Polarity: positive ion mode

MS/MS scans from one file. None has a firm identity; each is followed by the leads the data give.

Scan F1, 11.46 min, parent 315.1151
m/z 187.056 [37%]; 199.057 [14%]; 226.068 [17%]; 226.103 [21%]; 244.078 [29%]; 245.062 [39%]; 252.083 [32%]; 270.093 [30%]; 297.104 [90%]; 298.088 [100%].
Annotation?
Formula candidates: C14H17F2N2O4+, score 0.89. The first would be C14H16F2N2O4 as [M+H]+. Assuming C14H17F2N2O4+: fragments: 298.088 C14H14F2NO4+, 297.104 C14H15F2N2O3+, 270.093 C13H14F2NO3+, 252.083 C13H12F2NO2+, 245.062 C11H11F2O4+, 226.103 C12H14F2NO+, 226.068 C11H10F2NO2+, 199.057 C10H9F2O2+. Mass differences fit NH3 to 298.088, H2O to 297.104, CH3NO to 270.093.

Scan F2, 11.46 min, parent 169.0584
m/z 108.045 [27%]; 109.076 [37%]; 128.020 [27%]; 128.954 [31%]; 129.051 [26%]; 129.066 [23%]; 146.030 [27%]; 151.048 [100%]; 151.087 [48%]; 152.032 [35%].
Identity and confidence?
[M+Na]+ of C5H10N2O3; a weak lead is Glutamine, NC(=O)CCC(N)C(=O)O or something close to it.

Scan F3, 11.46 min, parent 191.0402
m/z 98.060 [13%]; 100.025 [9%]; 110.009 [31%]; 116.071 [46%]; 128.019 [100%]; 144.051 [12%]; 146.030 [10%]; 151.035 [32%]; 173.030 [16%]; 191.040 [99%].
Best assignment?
Mass differences fit H2O to 173.030.

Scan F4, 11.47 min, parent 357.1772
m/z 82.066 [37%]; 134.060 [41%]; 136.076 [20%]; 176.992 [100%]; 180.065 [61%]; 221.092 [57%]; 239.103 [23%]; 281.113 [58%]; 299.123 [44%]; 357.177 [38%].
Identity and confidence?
Low-mass fragments fit 136.076 C8H10NO+. Possible markers: 136.076 (tyrosine immonium).

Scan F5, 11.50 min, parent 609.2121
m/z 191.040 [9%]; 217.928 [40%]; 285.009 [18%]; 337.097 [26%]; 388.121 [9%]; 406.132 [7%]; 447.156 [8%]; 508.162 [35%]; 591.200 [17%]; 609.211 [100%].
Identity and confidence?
Best ion formula, uncertain: C22H38N2NaO16+.

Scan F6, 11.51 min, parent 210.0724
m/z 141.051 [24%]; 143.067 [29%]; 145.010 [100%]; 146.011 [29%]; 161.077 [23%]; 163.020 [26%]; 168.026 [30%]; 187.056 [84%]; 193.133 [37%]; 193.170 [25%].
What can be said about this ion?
Mass differences fit C3H6 to 168.026.

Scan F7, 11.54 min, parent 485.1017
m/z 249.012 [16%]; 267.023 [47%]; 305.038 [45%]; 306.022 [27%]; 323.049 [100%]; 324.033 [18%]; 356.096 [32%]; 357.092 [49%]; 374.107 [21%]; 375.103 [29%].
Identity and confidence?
Mass differences fit C6H10O5 to 323.049, C6H12O6 to 305.038.

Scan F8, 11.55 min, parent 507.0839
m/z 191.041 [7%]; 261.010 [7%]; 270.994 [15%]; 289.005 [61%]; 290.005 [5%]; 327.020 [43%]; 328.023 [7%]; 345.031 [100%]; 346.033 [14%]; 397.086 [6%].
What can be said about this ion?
Mass differences fit C6H10O5 to 345.031, C6H12O6 to 327.020.

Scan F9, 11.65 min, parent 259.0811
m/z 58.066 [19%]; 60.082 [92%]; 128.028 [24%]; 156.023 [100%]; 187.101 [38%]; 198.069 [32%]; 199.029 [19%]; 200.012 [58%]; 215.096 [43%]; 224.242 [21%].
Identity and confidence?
No confident match or formula.

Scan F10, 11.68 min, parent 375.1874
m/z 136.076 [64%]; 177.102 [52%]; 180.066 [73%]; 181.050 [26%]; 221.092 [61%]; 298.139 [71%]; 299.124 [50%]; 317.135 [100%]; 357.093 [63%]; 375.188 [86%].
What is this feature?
Low-mass fragments fit 136.076 C8H10NO+. Possible markers: 136.076 (tyrosine immonium).

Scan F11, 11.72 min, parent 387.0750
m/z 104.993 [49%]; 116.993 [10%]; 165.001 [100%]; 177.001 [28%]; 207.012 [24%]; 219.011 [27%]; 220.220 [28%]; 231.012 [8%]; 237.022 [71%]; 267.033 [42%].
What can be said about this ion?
Formula candidates: C11H16N4NaO10+, score 0.17. Mass differences fit C6H12O6 to 207.012.

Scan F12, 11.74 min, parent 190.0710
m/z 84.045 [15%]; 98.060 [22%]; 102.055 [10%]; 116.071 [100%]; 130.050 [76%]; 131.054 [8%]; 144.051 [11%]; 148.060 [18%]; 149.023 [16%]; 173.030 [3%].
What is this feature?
[M+H]+ of C7H11NO5; best candidate, uncertain: N-acetyl-dl-glutamic acid, CC(=O)NC(CCC(=O)O)C(=O)O. This spectrum alone may not be enough to confirm it.
Candidates for C7H11NO5 [M+H]+, with the chance of each: N-acetyl-dl-glutamic acid, CC(=O)NC(CCC(=O)O)C(=O)O (0.52) | something else (0.48)
Peak formulas, by exact mass: 148.060 = C5H10NO4+ (C2H2O lost) | 130.050 = C5H8NO3+ (C2H4O2 lost) | 116.071 = C5H10NO2+ (C2H2O3 lost) | 102.055 = C4H8NO2+ (C3H4O3 lost) | 98.060 = C5H8NO+ (C2H4O4 lost) | 84.045 = C4H6NO+

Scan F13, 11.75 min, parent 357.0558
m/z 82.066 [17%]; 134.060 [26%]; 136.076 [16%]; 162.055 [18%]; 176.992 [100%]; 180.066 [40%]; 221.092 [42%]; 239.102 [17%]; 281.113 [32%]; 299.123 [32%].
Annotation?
Mass differences fit C6H12O6 to 176.992. Low-mass fragments fit 136.076 C8H10NO+, 82.066 C5H8N+. Possible markers: 136.076 (tyrosine immonium).

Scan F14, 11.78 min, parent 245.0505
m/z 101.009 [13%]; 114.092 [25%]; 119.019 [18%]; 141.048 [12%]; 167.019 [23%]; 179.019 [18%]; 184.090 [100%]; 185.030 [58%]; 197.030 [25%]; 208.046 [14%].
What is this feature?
Mass differences fit C2H4O2 to 185.030.

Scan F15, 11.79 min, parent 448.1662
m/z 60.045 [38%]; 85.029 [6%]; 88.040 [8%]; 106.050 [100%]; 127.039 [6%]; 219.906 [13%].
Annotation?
Low-mass fragments fit 127.039 C6H7O3+, 106.050 C3H8NO3+, 88.040 C3H6NO2+.

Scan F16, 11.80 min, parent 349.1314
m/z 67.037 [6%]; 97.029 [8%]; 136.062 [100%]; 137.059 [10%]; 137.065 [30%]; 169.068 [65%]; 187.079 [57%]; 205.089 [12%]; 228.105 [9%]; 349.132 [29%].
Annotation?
Mass differences fit C6H10O5 to 187.079, C6H12O6 to 169.068. Low-mass fragments fit 136.062 C5H6N5+, 97.029 C5H5O2+. Possible markers: 136.062 (protonated adenine).

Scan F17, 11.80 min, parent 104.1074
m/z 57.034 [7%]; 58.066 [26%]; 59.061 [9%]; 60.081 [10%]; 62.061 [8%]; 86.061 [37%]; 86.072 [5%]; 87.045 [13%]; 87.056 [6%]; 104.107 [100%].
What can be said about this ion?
Ion formula C5H14NO+; adduct and structure open.

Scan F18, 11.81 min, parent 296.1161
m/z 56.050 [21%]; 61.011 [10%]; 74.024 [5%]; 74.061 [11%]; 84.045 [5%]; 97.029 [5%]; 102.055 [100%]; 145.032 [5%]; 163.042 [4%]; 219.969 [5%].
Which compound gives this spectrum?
Formula candidates: C11H22NO6S+, score 0.22. Low-mass fragments fit 102.055 C4H8NO2+.

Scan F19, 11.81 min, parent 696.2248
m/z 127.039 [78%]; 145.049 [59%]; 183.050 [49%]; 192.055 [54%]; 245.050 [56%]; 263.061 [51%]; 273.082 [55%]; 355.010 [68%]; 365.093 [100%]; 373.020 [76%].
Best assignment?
Low-mass fragments fit 145.049 C6H9O4+, 127.039 C6H7O3+.

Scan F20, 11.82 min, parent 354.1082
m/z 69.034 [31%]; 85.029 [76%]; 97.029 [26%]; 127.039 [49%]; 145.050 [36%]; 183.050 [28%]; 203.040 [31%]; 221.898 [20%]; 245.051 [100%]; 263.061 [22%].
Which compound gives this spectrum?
Low-mass fragments fit 145.050 C6H9O4+, 127.039 C6H7O3+, 97.029 C5H5O2+.

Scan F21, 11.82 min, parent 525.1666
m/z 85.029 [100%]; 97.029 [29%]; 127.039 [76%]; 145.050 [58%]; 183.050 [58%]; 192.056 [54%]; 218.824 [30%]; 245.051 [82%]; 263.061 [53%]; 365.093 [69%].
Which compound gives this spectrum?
Low-mass fragments fit 145.050 C6H9O4+, 127.039 C6H7O3+, 97.029 C5H5O2+.

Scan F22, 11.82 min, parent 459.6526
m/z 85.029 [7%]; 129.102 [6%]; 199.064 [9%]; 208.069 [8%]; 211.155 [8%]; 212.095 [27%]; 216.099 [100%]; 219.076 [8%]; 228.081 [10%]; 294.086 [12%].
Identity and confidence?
Low-mass fragments fit 129.102 C6H13N2O+, 85.029 C4H5O2+.

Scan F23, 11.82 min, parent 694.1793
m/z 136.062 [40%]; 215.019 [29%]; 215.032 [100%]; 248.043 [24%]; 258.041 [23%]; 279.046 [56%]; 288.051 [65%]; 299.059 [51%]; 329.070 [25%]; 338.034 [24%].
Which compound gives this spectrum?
Low-mass fragments fit 136.062 C5H6N5+. Possible markers: 136.062 (protonated adenine).

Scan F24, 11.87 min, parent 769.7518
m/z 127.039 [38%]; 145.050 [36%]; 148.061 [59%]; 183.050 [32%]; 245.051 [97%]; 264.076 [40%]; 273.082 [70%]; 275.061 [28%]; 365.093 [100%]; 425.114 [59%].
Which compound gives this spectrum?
Low-mass fragments fit 148.061 C5H10NO4+, 145.050 C6H9O4+, 127.039 C6H7O3+.

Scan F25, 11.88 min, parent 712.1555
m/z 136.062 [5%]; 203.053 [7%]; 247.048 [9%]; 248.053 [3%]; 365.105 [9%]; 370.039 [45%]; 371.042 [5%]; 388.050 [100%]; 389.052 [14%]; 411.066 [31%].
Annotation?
Mass differences fit C12H20O10 to 388.050. Low-mass fragments fit 136.062 C5H6N5+.

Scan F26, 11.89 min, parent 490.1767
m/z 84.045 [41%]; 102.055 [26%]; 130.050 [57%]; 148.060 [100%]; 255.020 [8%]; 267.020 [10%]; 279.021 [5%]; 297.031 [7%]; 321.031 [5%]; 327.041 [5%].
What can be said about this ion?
Reads as magnesium adduct ion (MgC17H30N4O11+).

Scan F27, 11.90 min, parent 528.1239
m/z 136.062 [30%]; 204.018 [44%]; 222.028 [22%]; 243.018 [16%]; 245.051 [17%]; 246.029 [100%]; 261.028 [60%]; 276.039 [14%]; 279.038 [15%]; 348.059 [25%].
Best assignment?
Formula candidates: C14H29N5NaO11P2+, score 0.11. Mass differences fit C12H20O10 to 204.018. Low-mass fragments fit 136.062 C5H6N5+. Possible markers: 136.062 (protonated adenine).

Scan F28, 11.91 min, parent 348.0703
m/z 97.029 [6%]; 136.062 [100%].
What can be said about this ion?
[M+H]+ of C10H14N5O7P, probably adenosine 5'-monophosphate, Nc1ncnc2c1ncn2C1OC(COP(=O)(O)O)C(O)C1O. Likely class: Purine nucleotides.
Candidates for C10H14N5O7P [M+H]+, with the chance of each: adenosine 5'-monophosphate, Nc1ncnc2c1ncn2C1OC(COP(=O)(O)O)C(O)C1O (0.79) | 2'-Adenylic acid, Nc1ncnc2c1ncn2C1OC(CO)C(O)C1OP(=O)(O)O (0.05) | 3'-AMP, Nc1ncnc2c1ncn2C1OC(CO)C(OP(=O)(O)O)C1O (0.04) | 7-(5-O-phosphono-ribofuranosyl)-7H-purin-2-amine, N=c1nc2ncn(C3OC(COP(=O)(O)O)C(O)C3O)c2c[nH]1 (0.03) | something else (0.09)
Peak formulas, by exact mass: 136.062 = C5H6N5+ protonated adenine | 97.029 = C5H5O2+

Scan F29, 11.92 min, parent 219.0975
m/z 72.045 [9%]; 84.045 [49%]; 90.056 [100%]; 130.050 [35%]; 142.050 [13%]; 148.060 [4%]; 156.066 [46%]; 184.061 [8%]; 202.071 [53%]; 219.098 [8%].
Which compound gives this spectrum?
[M+H]+ of C8H14N2O5, probably gamma-glutamyl-beta-alanine, NC(CCC(=O)NCCC(=O)O)C(=O)O. Likely class: Carboxylic acids and derivatives.
Candidates for C8H14N2O5 [M+H]+, with the chance of each: gamma-glutamyl-beta-alanine, NC(CCC(=O)NCCC(=O)O)C(=O)O (0.78) | CC(NC(=O)CCC(N)C(=O)O)C(=O)O (0.04) | something else (0.18)
Peak formulas, by exact mass: 219.098 = C8H15N2O5+ precursor | 202.071 = C8H12NO5+ (NH3 lost) | 184.061 = C8H10NO4+ (H2O + NH3 lost) | 156.066 = C7H10NO3+ (CH5NO2 lost) | 142.050 = C6H8NO3+ (C2H7NO2 lost) | 130.050 = C5H8NO3+ (C3H7NO2 lost) | 90.056 = C3H8NO2+ | 84.045 = C4H6NO+ | 72.045 = C3H6NO+

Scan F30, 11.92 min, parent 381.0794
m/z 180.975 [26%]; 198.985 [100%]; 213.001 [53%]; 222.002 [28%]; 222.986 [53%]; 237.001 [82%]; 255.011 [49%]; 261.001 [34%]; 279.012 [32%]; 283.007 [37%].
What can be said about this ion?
Formula candidates: C15H18NaO10+, score 0.43.

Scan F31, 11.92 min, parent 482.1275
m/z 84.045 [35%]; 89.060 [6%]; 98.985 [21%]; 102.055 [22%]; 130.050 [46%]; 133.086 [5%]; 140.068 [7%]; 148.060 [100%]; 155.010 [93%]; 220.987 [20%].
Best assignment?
Low-mass fragments fit 148.060 C5H10NO4+, 130.050 C5H8NO3+, 102.055 C4H8NO2+.

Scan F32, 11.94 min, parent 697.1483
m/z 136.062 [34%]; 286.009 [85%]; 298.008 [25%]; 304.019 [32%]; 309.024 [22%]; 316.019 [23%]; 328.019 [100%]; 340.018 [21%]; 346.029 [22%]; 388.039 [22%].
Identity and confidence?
Low-mass fragments fit 136.062 C5H6N5+. Possible markers: 136.062 (protonated adenine).

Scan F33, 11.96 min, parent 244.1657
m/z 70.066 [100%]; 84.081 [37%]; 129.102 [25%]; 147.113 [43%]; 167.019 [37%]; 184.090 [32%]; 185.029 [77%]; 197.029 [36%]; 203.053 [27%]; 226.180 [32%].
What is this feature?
Best ion formula, uncertain: C11H22N3O3+. Much of the strong signal is not assigned to this ion.

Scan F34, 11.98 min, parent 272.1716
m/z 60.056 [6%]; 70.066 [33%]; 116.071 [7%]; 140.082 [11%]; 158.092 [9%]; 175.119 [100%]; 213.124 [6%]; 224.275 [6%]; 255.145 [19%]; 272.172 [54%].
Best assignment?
[M+H]+ of C11H21N5O3; a weak lead is Prolylarginine, N=C(N)NCCCC(NC(=O)C1CCCN1)C(=O)O or something close to it. Likely class: Carboxylic acids and derivatives.
Candidates for C11H21N5O3 [M+H]+, with the chance of each: Prolylarginine, N=C(N)NCCCC(NC(=O)C1CCCN1)C(=O)O (0.62) | something else (0.38)
Peak formulas, by exact mass: 272.172 = C11H22N5O3+ precursor | 255.145 = C11H19N4O3+ (NH3 lost) | 213.124 = C10H17N2O3+ (CH5N3 lost) | 175.119 = C6H15N4O2+ (C5H7NO lost) | 158.092 = C6H12N3O2+ | 140.082 = C6H10N3O+ | 116.071 = C5H10NO2+ | 70.066 = C4H8N+
